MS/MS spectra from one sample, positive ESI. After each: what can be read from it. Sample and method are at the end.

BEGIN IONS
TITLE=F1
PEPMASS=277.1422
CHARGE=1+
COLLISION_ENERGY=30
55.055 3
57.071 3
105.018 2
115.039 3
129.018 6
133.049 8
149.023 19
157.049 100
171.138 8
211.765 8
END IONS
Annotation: By mass alone: 149.023 C8H5O3+, 133.049 C5H9O4+, 129.018 C5H5O4+. The spectrum may be mixed. Eluted at 1.2 min.

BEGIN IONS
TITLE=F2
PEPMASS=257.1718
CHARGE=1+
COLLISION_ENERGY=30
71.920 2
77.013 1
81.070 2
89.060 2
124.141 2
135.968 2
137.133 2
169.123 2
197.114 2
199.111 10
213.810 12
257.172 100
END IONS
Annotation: By mass alone: 89.060 C4H9O2+. The spectrum may be mixed. Eluted at 1.2 min.

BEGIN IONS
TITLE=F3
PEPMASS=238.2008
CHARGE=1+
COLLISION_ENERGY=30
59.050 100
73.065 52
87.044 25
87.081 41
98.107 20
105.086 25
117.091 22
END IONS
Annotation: Unassigned. Eluted at 1.2 min.

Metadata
MS platform: Thermo Q Exactive HF-X Orbitrap
Study design: Lipidomics of plasma lipoprotein fractions separated by size exclusion chromatography from transgenic mice carrying human PNPLA3 I148M or wild-type PNPLA3. The aim is to compare triglyceride abundance across VLDL fractions to assess VLDL secretion differences.
Preparation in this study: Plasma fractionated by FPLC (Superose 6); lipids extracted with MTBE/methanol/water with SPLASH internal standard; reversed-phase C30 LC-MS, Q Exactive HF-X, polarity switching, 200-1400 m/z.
Method: reversed phase C30, polarity switching
Run type: pooled QC
Sample metadata: sample source: Plasma VLDL Fraction; material: Blood (plasma)
Project: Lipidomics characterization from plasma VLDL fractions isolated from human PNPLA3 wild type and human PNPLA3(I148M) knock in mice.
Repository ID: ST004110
